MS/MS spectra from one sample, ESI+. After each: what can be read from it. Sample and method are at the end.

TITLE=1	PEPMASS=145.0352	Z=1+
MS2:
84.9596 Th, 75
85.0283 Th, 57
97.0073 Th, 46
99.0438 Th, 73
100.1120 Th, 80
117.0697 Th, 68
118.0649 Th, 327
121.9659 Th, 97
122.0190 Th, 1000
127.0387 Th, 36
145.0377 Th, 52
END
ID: Low-mass fragments fit 99.0438 C5H7O2+, 85.0283 C4H5O2+. Formula: undetermined. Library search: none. Elutes at 69 s.

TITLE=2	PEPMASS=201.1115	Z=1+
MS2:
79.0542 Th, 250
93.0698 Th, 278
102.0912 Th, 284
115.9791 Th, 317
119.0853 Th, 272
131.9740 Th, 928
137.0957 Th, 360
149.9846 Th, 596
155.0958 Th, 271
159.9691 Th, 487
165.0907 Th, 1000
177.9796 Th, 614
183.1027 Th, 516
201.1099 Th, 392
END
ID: Ion formula C10H17O4+; adduct and structure open. A better scan would help confirm this. Elutes at 69 s.

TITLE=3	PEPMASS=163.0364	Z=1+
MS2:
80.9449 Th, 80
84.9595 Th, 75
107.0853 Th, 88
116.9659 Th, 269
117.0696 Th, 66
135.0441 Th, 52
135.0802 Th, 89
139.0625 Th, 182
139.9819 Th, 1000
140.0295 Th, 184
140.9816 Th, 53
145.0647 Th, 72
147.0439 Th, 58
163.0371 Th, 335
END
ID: Ion formula C7H8NaO3+; adduct and structure open. Another ion of the same compound would help confirm this. Some main peaks are unassigned, so the spectrum may be mixed. Elutes at 71 s.

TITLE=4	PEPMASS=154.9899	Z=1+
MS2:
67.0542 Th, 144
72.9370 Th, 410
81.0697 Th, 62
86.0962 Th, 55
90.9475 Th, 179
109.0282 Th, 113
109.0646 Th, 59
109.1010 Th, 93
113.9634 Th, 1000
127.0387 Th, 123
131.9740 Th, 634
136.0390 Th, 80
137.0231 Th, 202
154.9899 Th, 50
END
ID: Reads as iron adduct ion (FeC4H7N2O+). Elutes at 71 s.

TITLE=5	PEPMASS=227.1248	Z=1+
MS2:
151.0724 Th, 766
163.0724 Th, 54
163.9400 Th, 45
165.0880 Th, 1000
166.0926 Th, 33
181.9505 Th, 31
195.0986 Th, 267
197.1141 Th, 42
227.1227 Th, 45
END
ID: Neutral losses: CH4O to 195.0986. Formula: undetermined. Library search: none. Elutes at 72 s.

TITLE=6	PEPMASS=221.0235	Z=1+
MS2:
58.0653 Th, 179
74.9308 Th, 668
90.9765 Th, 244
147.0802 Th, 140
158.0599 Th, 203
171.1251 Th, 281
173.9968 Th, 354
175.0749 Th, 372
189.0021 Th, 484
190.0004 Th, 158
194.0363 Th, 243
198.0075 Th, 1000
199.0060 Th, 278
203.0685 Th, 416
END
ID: Reads as calcium adduct ion (CaC5H12N3O2Cl+). Elutes at 73 s.

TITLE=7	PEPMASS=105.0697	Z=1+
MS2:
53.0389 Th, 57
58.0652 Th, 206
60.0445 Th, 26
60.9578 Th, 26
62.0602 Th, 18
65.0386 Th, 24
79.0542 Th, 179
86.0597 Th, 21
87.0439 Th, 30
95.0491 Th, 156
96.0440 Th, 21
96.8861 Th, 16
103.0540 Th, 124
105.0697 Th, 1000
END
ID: Ion formula C8H9+; adduct and structure open. Elutes at 74 s.

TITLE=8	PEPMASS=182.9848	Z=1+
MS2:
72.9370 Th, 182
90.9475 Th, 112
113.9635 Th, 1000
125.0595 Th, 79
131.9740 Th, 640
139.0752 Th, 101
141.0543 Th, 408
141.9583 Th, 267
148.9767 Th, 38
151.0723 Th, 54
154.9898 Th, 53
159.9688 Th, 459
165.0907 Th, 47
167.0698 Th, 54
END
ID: Likely inorganic or metal-containing ion. Elutes at 76 s.

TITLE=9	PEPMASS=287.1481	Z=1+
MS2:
69.0335 Th, 86 C4H5O+
113.0595 Th, 1000 C6H9O2+
114.0629 Th, 35
130.0647 Th, 49
142.1224 Th, 33
158.0596 Th, 67
165.0543 Th, 227
175.0864 Th, 64
183.0651 Th, 56 C9H11O4+
206.0353 Th, 37
208.0336 Th, 38
224.0000 Th, 42
232.1087 Th, 38
243.0855 Th, 97 C11H15O6+ (C3H8 lost)
END
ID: Tentatively C=C(C)C(=O)OCCOCCOCCOC(=O)C(=C)C (C14H22O6, [M+H]+). Class: Carboxylic acids and derivatives. Elutes at 76 s.
Structure candidates for C14H22O6 [M+H]+, most likely first: C=C(C)C(=O)OCCOCCOCCOC(=O)C(=C)C: 66%; not listed: 34%

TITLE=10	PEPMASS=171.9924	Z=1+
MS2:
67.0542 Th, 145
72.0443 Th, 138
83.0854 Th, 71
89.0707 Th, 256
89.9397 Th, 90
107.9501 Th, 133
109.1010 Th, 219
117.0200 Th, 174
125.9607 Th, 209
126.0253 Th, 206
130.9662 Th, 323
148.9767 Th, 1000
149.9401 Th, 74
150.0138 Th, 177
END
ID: Reads as iron adduct ion (FeC4H8N2O2+). Elutes at 77 s.

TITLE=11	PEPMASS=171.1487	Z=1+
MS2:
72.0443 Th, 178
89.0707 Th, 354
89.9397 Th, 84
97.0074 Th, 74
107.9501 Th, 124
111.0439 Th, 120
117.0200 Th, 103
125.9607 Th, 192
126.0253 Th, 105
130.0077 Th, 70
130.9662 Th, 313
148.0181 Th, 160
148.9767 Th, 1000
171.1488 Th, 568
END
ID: Ion formula probably C9H19N2O+. Some main peaks are unassigned, so the spectrum may be mixed. Elutes at 79 s.

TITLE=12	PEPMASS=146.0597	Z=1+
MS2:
91.0541 Th, 112 C7H7+ (C2HNO lost)
97.0076 Th, 27
100.1122 Th, 61
103.0543 Th, 49 C8H7+ (HNCO lost)
105.0697 Th, 29
118.0650 Th, 522 C8H8N+ (CO lost)
119.0489 Th, 74 C8H7O+ (HCN lost)
119.0681 Th, 33
119.0856 Th, 49
122.0191 Th, 372
123.9642 Th, 34
124.0147 Th, 51
130.0285 Th, 51
146.0598 Th, 1000 C9H8NO+ precursor
END
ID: Ion formula probably C9H8NO+. Elutes at 79 s.

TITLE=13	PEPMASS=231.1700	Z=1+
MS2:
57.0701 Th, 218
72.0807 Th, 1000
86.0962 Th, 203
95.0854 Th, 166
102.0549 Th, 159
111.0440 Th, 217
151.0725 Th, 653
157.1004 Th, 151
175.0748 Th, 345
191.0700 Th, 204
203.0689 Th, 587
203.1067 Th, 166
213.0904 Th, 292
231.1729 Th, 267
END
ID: Ion formula C11H23N2O3+; adduct and structure open. A better scan would help confirm this. Elutes at 79 s.

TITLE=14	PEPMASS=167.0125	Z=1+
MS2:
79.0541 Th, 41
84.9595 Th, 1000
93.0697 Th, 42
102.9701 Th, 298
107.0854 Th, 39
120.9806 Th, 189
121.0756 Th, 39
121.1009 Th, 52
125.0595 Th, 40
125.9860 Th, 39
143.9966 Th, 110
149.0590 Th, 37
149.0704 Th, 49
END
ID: Likely inorganic or metal-containing ion. Elutes at 80 s.

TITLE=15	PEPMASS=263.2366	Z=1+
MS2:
67.0542 Th, 298 C5H7+
81.0698 Th, 654 C6H9+
95.0854 Th, 631 C7H11+
109.1011 Th, 396 C8H13+
119.0855 Th, 184 C9H11+
123.1167 Th, 199 C9H15+
133.1009 Th, 277 C10H13+
147.1166 Th, 335 C11H15+
149.1322 Th, 220 C11H17+
151.0752 Th, 235
161.1321 Th, 198 C12H17+
245.1529 Th, 221
245.2260 Th, 618 C18H29+ (H2O lost)
263.2365 Th, 1000 C18H31O+ precursor
END
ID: Ion C18H31O+, likely [M+H-H2O]+ of C18H32O2; structure open. Elutes at 83 s.

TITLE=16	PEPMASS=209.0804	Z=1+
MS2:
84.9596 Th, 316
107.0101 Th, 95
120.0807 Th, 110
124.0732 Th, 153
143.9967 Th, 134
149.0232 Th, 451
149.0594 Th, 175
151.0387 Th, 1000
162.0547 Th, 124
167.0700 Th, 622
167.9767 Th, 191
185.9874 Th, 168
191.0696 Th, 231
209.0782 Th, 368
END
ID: Neutral losses: H2O to 191.0696, C2H2O to 167.0700, C2H4O2 to 149.0594. Tentative formulas, best first: C11H13O4+ 0.91. Under C11H13O4+: assigned ions: 191.0696 C11H11O3+, 167.0700 C9H11O3+, 151.0387 C8H7O3+, 149.0594 C9H9O2+, 149.0232 C8H5O3+. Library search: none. Elutes at 84 s.

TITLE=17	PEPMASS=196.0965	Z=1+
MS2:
72.0807 Th, 103 C4H10N+
81.0697 Th, 75 C6H9+
109.0646 Th, 81 C7H9O+ (C3H5NO2 lost)
112.0755 Th, 56 C6H10NO+ (C4H4O2 lost)
113.9635 Th, 117
131.9740 Th, 78
136.0390 Th, 143 C7H6NO2+ (C3H8O lost)
137.0595 Th, 191 C8H9O2+ (C2H5NO lost)
150.0910 Th, 80 C9H12NO+ (CH2O2 lost)
165.0880 Th, 456
166.0923 Th, 53
178.0497 Th, 108
178.0858 Th, 272 C10H12NO2+ (H2O lost)
196.0965 Th, 1000 C10H14NO3+ precursor
END
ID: Ion formula C10H14NO3+; adduct and structure open. Elutes at 85 s.

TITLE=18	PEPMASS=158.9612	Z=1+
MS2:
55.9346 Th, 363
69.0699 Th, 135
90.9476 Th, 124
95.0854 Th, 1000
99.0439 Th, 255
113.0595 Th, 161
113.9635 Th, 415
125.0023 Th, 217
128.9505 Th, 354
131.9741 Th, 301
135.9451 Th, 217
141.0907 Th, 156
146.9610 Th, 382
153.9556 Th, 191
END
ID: Reads as iron adduct ion (FeC3H5NO3+). Elutes at 85 s.

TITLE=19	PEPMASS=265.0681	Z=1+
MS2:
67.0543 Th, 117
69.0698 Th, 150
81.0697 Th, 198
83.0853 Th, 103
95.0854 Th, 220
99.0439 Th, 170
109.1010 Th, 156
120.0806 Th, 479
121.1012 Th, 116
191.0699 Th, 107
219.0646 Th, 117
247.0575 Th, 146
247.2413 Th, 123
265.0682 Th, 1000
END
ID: Neutral losses: H2O to 247.0575. Low-mass fragments fit 109.1010 C8H13+, 99.0439 C5H7O2+, 95.0854 C7H11+, 83.0853 C6H11+, 81.0697 C6H9+, 69.0698 C5H9+, 67.0543 C5H7+. Formula: undetermined. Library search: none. Elutes at 89 s.

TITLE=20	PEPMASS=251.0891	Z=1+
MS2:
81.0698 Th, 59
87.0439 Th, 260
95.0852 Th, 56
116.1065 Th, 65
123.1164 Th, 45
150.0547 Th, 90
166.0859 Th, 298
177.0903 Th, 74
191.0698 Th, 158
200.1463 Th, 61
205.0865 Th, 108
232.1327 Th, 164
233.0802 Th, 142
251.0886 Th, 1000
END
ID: Ion formula probably C11H16NaO5+. Another ion of the same compound would help confirm this. Elutes at 89 s.

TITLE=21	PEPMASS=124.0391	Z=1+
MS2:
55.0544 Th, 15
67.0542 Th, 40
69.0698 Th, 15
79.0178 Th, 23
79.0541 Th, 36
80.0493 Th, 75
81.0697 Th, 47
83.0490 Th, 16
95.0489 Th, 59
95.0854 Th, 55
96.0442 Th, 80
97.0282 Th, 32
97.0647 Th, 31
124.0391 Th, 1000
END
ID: Likely nicotinic acid, O=C(O)c1cccnc1 (C6H5NO2, [M+H]+). Elutes at 90 s.

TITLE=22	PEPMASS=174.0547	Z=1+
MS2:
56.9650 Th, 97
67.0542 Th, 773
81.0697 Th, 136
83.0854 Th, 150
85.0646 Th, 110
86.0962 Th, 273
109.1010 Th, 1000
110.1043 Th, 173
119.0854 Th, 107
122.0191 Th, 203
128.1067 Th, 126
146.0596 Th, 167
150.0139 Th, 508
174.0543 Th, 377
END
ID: Ion formula C10H8NO2+; adduct and structure open. A better scan would help confirm this. Some main peaks are unassigned, so the spectrum may be mixed. Elutes at 90 s.

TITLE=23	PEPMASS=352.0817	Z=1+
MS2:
130.0648 Th, 69 C9H8N+
178.0413 Th, 46 C10H9ClN+
190.0859 Th, 52 C11H12NO2+
245.0238 Th, 72 C10H11Cl2N2O+
257.0237 Th, 206 C11H11Cl2N2O+ (C2H9NO3 lost)
261.0389 Th, 1000 C7H15Cl2N2O4+ (C6H5N lost)
287.0343 Th, 643 C12H13Cl2N2O2+ (CH7NO2 lost)
288.0378 Th, 62
299.0342 Th, 587 C13H13Cl2N2O2+ (2 H2O + NH3 lost)
300.0375 Th, 49
317.0272 Th, 526
END
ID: [M+NH4]+ of C13H16Cl2N2O4; a weak lead is CC(=O)Nc1ccc(C(O)C(CO)NC(=O)C(Cl)Cl)cc1 or something close to it. A better scan would help confirm this. Elutes at 91 s.
Structure candidates for C13H16Cl2N2O4 [M+NH4]+, most likely first: CC(=O)Nc1ccc(C(O)C(CO)NC(=O)C(Cl)Cl)cc1: 31%; not listed: 69%

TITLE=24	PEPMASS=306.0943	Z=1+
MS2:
113.0595 Th, 120 C6H9O2+
114.0628 Th, 63
165.0540 Th, 34
174.0522 Th, 1000 C8H9NNaO2+
175.0559 Th, 45
247.0577 Th, 38
265.0679 Th, 206 C11H14NaO6+ (C2H3N lost)
287.1633 Th, 63
306.0941 Th, 583 C13H17NNaO6+ precursor
END
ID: Ion formula probably C13H17NNaO6+. Another ion of the same compound would help confirm this. Elutes at 92 s.

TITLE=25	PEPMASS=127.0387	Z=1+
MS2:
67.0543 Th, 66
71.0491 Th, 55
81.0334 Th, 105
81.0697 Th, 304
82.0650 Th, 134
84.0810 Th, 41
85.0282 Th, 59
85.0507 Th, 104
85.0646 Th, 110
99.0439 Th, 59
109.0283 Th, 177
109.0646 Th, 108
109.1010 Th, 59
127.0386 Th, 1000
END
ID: Neutral losses: H2O to 109.0283, CO to 99.0439, C2H2O to 85.0282, CH2O2 to 81.0334. Low-mass fragments fit 109.0283 C6H5O2+, 99.0439 C5H7O2+, 85.0282 C4H5O2+, 81.0334 C5H5O+, 71.0491 C4H7O+, 67.0543 C5H7+. Formula: undetermined. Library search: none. Elutes at 92 s.

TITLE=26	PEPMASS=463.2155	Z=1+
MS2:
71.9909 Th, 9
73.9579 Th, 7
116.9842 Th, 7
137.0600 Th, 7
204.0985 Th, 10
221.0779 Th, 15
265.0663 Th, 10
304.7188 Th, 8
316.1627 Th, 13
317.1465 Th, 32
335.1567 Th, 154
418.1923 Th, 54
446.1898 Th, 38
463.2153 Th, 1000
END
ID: Neutral losses: NH3 to 446.1898. Tentative formulas, best first: C20H32N4NaO7+ 0.21. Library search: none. Elutes at 92 s.

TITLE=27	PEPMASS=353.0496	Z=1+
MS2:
190.0865 Th, 32
247.0231 Th, 66 C12H7O6+
257.0233 Th, 35
261.0389 Th, 1000 C13H9O6+ (C2H4O4 lost)
262.0428 Th, 73
287.0341 Th, 178
288.0378 Th, 36
289.0315 Th, 112
299.0340 Th, 191
300.0380 Th, 49
301.0314 Th, 121
317.0281 Th, 866 C15H9O8+ (2 H2O lost)
318.0309 Th, 101
335.0385 Th, 123 C15H11O9+ (H2O lost)
END
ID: Ion formula probably C15H13O10+. Elutes at 93 s.

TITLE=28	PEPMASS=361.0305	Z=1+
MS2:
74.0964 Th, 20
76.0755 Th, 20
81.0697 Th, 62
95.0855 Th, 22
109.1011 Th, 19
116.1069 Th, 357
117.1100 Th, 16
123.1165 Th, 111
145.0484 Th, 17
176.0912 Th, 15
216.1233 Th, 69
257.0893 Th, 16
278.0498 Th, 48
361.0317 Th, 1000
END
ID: Low-mass fragments fit 123.1165 C9H15+, 116.1069 C6H14NO+, 109.1011 C8H13+, 95.0855 C7H11+, 81.0697 C6H9+, 76.0755 C3H10NO+, 74.0964 C4H12N+. Formula: undetermined. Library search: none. Elutes at 94 s.

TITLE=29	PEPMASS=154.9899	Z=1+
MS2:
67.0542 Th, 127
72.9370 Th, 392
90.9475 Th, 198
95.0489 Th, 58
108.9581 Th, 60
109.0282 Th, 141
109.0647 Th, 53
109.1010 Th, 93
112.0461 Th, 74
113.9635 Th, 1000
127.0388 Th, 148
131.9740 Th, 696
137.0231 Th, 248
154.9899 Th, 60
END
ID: Reads as iron adduct ion (FeC4H7N2O+). Elutes at 94 s.

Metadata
Source: Alternaria
Instrument: Q Exactive
Material: fungal culture extract
Extract: ethyl acetate
Method: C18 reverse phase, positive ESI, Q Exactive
Time: 3 weeks
Data set: Chemical and Genetic Fungal Diversity
